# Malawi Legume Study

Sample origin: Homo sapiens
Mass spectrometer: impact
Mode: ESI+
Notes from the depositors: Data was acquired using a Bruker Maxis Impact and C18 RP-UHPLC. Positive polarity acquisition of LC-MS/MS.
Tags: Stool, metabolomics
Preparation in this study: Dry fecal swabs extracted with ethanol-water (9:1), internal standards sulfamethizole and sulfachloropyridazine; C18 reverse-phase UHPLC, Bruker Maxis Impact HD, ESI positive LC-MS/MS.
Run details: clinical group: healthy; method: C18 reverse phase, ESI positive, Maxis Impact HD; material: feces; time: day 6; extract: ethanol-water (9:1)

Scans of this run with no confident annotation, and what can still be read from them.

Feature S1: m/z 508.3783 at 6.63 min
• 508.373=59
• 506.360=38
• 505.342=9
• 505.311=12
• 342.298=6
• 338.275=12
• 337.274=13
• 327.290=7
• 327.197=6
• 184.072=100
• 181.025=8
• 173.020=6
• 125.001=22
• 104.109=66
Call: Likely formula C26H54NO6P ([M+H]+, ion C26H55NO6P+).
Annotated peaks: 104.109 C5H14NO+ | 125.001 C2H6O4P+ | 173.020 C3H10O6P+ | 181.025 C5H10O5P+ | 184.072 C5H15NO4P+ | 327.290 C20H39O3+ | 342.298 C20H40NO3+ | 508.373 C26H55NO6P+ precursor

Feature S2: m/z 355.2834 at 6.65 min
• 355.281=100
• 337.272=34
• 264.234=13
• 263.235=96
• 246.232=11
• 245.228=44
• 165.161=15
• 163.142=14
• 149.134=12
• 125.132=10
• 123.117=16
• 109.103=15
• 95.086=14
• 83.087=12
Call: Probably MG 18:2, C21H38O4, as [M+H]+.
Annotated peaks: 83.087 C6H11+ | 95.086 C7H11+ | 123.117 C9H15+ | 125.132 C9H17+ | 245.228 C18H29+ | 263.235 C18H31O+ loss of C3H8O3 | 337.272 C21H37O3+ loss of H2O | 355.281 C21H39O4+ precursor

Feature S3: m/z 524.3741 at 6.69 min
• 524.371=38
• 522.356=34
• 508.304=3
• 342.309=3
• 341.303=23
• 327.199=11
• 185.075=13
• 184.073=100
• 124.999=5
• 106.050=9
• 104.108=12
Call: The ion is C26H55NO7P+. Likely class: Glycerophospholipids. This scan alone may not settle the call.
Annotated peaks: 104.108 C5H14NO+ | 106.050 C3H8NO3+ | 124.999 C2H6O4P+ | 184.073 C5H15NO4P+ | 341.303 C21H41O3+ | 524.371 C26H55NO7P+ precursor

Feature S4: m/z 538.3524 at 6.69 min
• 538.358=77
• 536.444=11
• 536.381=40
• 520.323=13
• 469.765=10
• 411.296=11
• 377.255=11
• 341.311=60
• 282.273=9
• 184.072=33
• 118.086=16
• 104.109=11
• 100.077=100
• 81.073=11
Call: By mass alone: 118.086 C5H12NO2+, 100.077 C5H10NO+. No confident formula. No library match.

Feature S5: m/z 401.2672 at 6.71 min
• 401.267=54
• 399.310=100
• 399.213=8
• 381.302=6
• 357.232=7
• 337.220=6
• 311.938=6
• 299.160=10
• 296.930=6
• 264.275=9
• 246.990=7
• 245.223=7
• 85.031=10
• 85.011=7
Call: Tentative composition C23H38NaO4+. Another ion of the same compound would help confirm this.

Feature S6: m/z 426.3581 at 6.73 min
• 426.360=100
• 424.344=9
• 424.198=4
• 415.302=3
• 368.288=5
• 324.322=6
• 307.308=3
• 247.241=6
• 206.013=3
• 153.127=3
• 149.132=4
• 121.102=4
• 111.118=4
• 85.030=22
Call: The ion is C25H48NO4+. This scan alone may not settle the call.

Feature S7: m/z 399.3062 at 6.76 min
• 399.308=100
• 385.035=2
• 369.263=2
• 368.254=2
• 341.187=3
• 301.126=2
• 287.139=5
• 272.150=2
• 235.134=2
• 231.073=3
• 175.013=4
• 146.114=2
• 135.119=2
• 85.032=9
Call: The ion is C21H44NaO5+. Another ion of the same compound would help confirm this.

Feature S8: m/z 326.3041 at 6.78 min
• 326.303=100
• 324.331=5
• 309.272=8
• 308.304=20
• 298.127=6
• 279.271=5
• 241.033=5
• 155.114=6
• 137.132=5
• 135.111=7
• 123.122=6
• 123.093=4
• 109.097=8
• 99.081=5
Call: Tentative composition C20H40NO2+.

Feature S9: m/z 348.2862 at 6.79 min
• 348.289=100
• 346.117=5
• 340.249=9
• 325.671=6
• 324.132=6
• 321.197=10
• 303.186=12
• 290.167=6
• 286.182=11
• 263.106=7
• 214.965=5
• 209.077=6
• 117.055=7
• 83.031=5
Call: Tentative composition C22H38NO2+. This scan alone may not settle the call.

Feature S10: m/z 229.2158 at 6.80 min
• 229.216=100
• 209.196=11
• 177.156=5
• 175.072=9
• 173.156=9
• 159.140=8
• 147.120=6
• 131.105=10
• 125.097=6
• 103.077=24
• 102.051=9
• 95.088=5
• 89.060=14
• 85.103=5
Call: Likely formula C14H28O2 ([M+H]+, ion C14H29O2+).
Annotated peaks: 85.103 C6H13+ | 103.077 C5H11O2+ | 125.097 C8H13O+ | 131.105 C7H15O2+ loss of C7H14 | 159.140 C9H19O2+ loss of C5H10 | 229.216 C14H29O2+ precursor
Candidates for C14H28O2 [M+H]+, with the chance of each: Ethyl dodecanoate, CCCCCCCCCCCC(=O)OCC: 32% | Methyl tridecanoate, CCCCCCCCCCCCC(=O)OC: 6% | Myristic acid, CCCCCCCCCCCCCC(=O)O: 5% | none of these: 57%

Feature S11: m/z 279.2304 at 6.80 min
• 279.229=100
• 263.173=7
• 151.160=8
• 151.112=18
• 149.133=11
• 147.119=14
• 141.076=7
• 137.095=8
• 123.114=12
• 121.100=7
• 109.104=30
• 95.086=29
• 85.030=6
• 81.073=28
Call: The ion is C18H31O2+.

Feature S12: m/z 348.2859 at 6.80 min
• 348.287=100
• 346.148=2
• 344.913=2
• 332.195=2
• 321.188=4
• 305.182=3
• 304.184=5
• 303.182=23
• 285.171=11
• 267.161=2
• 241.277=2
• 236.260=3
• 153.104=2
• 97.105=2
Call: Tentative composition C22H38NO2+. This scan alone may not settle the call.

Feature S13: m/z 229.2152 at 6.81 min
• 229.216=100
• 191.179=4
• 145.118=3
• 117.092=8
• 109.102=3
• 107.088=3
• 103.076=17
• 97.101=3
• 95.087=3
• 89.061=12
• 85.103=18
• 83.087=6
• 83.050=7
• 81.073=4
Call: Likely formula C14H28O2 ([M+H]+, ion C14H29O2+).
Annotated peaks: 83.050 C5H7O+ | 83.087 C6H11+ | 85.103 C6H13+ | 97.101 C7H13+ | 103.076 C5H11O2+ | 109.102 C8H13+ | 117.092 C6H13O2+ | 229.216 C14H29O2+ precursor

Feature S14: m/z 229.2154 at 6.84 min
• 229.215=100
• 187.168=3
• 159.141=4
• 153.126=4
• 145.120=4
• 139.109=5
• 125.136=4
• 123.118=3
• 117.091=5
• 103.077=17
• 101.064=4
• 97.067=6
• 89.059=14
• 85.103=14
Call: The ion is C14H29O2+. This scan alone may not settle the call.

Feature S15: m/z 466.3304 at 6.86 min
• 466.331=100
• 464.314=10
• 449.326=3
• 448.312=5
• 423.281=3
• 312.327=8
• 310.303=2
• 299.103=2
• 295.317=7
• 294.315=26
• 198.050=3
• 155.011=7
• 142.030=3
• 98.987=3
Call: A weak lead: LPE O-18:1, C23H48NO6P, [M+H]+.
Annotated peaks: 294.315 C20H40N+ | 312.327 C20H42NO+ | 466.331 C23H49NO6P+ precursor

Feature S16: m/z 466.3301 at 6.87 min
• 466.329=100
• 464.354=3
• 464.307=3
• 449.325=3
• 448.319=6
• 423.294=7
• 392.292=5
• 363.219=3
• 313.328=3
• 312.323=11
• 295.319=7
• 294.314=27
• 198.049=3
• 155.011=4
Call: A weak lead: LPE O-18:1, C23H48NO6P, [M+H]+.
Annotated peaks: 294.314 C20H40N+ | 312.323 C20H42NO+ | 392.292 C20H43NO4P+ loss of C3H6O2 | 448.319 C23H47NO5P+ loss of H2O | 466.329 C23H49NO6P+ precursor

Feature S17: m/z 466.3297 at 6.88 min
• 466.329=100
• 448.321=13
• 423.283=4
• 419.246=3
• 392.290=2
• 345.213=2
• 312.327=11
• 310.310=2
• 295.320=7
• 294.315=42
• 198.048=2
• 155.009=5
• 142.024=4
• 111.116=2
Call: Likely formula C23H48NO6P ([M+H]+, ion C23H49NO6P+).
Annotated peaks: 111.116 C8H15+ | 142.024 C2H9NO4P+ | 155.009 C3H8O5P+ | 294.315 C20H40N+ | 310.310 C20H40NO+ | 312.327 C20H42NO+ | 423.283 C21H44O6P+ loss of C2H5N | 448.321 C23H47NO5P+ loss of H2O | 466.329 C23H49NO6P+ precursor

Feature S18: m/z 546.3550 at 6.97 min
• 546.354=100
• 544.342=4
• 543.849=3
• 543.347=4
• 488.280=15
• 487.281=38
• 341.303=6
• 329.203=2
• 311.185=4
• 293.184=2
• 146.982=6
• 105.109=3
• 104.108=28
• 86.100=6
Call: A weak lead: LPC 18:0, C26H54NO7P, [M+Na]+.
Annotated peaks: 104.108 C5H14NO+ | 341.303 C21H41O3+ | 487.281 C23H45NaO7P+ loss of C3H9N | 546.354 C26H54NNaO7P+ precursor

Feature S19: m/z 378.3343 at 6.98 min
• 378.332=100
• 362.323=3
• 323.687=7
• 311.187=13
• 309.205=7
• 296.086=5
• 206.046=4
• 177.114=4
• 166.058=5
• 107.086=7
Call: Tentative composition C22H45NNaO2+. Another ion of the same compound would help confirm this.

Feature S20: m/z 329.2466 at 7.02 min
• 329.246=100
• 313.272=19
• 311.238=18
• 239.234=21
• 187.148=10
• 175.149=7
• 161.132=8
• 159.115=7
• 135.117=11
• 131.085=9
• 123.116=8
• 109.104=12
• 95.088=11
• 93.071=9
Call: The ion is C22H33O2+.
Annotated peaks: 93.071 C7H9+ | 123.116 C9H15+ | 131.085 C10H11+ | 135.117 C10H15+ | 159.115 C12H15+ | 161.132 C12H17+ | 175.149 C13H19+ | 187.148 C14H19+ | 311.238 C22H31O+ loss of H2O | 329.246 C22H33O2+ precursor

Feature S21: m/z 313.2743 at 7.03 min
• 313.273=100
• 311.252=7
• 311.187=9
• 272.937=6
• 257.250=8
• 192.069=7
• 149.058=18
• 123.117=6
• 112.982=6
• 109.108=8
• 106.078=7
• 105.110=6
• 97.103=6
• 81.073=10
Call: Tentative composition C19H37O3+. This scan alone may not settle the call.

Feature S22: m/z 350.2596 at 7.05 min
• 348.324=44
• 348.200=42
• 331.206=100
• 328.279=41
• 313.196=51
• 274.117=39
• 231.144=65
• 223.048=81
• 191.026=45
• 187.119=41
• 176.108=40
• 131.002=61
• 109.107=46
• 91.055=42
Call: No confident formula. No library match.

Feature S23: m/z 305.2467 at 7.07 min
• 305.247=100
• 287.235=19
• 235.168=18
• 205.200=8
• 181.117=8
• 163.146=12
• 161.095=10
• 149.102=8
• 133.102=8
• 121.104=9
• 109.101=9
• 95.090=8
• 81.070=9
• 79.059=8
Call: The ion is C20H33O2+.

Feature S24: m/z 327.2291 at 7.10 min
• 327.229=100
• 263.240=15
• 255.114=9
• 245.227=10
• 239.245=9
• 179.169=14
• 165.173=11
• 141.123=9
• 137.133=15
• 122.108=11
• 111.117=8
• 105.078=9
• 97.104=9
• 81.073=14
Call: Tentative composition C20H32NaO2+. This scan alone may not settle the call.

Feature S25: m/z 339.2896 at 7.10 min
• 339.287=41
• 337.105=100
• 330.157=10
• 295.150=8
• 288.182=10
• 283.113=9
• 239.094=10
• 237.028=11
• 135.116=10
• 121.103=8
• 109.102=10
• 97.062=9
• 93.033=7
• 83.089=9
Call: The ion is C21H39O3+. This scan alone may not settle the call. Much of the strong signal is not assigned to this ion.

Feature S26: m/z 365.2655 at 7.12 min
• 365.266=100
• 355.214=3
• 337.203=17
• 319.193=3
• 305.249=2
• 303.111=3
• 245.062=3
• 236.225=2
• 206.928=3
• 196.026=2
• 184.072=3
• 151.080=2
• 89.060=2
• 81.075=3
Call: Tentative composition C22H37O4+. This scan alone may not settle the call.

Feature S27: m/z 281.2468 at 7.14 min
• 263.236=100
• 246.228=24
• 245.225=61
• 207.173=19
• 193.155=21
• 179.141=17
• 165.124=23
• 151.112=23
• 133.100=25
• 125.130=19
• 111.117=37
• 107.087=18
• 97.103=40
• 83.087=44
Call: Likely formula C18H32O2 ([M+H]+, ion C18H33O2+).
Annotated peaks: 97.103 C7H13+ | 107.087 C8H11+ | 111.117 C8H15+ | 133.100 C10H13+ | 151.112 C10H15O+ | 179.141 C12H19O+ | 207.173 C14H23O+ loss of C4H10O | 245.225 C18H29+ loss of 2 H2O | 263.236 C18H31O+ loss of H2O

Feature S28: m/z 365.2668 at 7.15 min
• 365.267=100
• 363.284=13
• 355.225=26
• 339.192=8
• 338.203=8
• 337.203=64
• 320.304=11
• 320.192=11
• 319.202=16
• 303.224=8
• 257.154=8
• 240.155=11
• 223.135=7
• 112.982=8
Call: Tentative composition C22H37O4+. This scan alone may not settle the call. Much of the strong signal is not assigned to this ion.

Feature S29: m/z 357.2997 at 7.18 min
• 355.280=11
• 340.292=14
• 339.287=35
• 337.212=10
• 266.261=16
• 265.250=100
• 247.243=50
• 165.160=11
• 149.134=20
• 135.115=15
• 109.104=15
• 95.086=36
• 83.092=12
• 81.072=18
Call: Likely formula C21H40O4 ([M+H]+, ion C21H41O4+).
Annotated peaks: 95.086 C7H11+ | 135.115 C10H15+ | 247.243 C18H31+ | 265.250 C18H33O+ loss of C3H8O3 | 339.287 C21H39O3+ loss of H2O
